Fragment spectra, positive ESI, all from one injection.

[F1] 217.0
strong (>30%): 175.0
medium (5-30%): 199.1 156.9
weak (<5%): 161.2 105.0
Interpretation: Likely inorganic or metal-containing ion. Estimated probability 0.65. RT 0.6 min.

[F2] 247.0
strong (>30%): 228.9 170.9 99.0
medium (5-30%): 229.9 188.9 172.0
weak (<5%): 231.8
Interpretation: Likely inorganic or metal-containing ion. Estimated probability 0.65. RT 8.6 min.

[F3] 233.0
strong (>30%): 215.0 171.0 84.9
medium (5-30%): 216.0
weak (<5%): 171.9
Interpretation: Likely inorganic or metal-containing ion. Estimated probability 0.65. RT 12.2 min.

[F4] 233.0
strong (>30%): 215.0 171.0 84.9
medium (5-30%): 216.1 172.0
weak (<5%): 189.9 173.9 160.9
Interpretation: Likely inorganic or metal-containing ion. Estimated probability 0.65. RT 12.4 min.

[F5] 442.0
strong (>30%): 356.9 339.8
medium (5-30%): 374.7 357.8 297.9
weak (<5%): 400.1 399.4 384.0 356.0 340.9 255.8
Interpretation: Likely inorganic or metal-containing ion. Estimated probability 0.65. RT 13.7 min.

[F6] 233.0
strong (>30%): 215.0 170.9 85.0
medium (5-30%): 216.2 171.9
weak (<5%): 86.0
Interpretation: Likely inorganic or metal-containing ion. Estimated probability 0.65. RT 13.9 min.

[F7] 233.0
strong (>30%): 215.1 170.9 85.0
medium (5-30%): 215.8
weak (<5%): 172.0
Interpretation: Likely inorganic or metal-containing ion. Estimated probability 0.65. RT 14.1 min.

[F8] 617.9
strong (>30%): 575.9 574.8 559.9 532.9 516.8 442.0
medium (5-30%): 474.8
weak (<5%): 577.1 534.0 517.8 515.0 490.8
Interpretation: Likely inorganic or metal-containing ion. Estimated probability 0.65. RT 14.6 min.

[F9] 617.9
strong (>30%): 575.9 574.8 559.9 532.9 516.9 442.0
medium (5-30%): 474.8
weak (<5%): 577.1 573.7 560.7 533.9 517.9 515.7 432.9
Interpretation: Likely inorganic or metal-containing ion. Estimated probability 0.65. RT 14.7 min.

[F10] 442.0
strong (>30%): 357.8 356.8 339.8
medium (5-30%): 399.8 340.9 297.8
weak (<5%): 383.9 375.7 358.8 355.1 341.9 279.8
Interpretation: Likely inorganic or metal-containing ion. Estimated probability 0.65. RT 14.8 min.

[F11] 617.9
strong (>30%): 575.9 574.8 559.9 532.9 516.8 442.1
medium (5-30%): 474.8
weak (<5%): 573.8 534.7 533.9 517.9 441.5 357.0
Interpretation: Likely inorganic or metal-containing ion. Estimated probability 0.65. RT 14.9 min.

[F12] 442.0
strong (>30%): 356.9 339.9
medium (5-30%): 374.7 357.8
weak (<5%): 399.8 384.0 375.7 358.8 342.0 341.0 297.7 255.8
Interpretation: Likely inorganic or metal-containing ion. Estimated probability 0.65. RT 14.9 min.

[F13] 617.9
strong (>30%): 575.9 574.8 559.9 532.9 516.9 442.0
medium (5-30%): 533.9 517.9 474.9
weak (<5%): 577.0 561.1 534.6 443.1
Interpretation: Likely inorganic or metal-containing ion. Estimated probability 0.65. RT 15.0 min.

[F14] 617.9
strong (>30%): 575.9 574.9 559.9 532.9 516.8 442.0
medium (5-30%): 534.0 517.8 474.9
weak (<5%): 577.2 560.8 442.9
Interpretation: Likely inorganic or metal-containing ion. Estimated probability 0.65. RT 15.1 min.

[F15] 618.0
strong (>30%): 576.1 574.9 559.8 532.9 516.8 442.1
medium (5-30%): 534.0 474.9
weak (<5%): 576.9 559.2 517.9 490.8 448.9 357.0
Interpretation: Likely inorganic or metal-containing ion. Estimated probability 0.65. RT 15.2 min.

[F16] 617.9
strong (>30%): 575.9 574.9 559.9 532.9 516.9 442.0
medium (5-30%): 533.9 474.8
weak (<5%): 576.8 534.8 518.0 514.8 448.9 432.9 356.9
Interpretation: Likely inorganic or metal-containing ion. Estimated probability 0.65. RT 15.3 min.

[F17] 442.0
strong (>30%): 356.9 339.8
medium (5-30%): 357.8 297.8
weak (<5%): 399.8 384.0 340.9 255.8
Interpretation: Likely inorganic or metal-containing ion. Estimated probability 0.65. RT 15.3 min.

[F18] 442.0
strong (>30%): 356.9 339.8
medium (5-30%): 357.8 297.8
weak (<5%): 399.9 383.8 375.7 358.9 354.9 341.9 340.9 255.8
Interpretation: Likely inorganic or metal-containing ion. Estimated probability 0.65. RT 15.7 min.

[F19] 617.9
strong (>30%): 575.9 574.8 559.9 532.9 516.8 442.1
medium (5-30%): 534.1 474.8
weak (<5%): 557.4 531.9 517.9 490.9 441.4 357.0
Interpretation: Likely inorganic or metal-containing ion. Estimated probability 0.65. RT 15.9 min.

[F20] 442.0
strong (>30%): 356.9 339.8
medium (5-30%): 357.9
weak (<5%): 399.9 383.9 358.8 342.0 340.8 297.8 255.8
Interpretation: Likely inorganic or metal-containing ion. Estimated probability 0.65. RT 16.1 min.

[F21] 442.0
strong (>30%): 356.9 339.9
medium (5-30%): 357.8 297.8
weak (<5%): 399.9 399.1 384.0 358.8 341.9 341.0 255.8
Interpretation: Likely inorganic or metal-containing ion. Estimated probability 0.65. RT 16.2 min.

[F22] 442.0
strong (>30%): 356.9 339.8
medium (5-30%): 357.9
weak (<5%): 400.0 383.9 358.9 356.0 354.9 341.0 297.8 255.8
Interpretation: Likely inorganic or metal-containing ion. Estimated probability 0.65. RT 16.4 min.

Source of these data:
Organism or sample type: Pelagomonas sp.
Mass spectrometer: LTQ XL
Preparation in this study: Total lipid extracts of phytoplankton cultures analysed by LC-MS on an LTQ XL in positive ion mode.
Study design: Total lipid extracts of five marine eukaryotic phytoplankton cultures were profiled by intact polar lipid mass spectrometry in positive mode. The design compares lipid profiles across different phytoplankton species, with one Pelagomonas culture grown without iron.
Method: LTQ XL, positive mode
Medium: iron-free medium
Extract: total lipid extract
Strain: CCMP1756
Data set: Eukaryotic marine phytoplankton cultures total lipid extracts positive mode
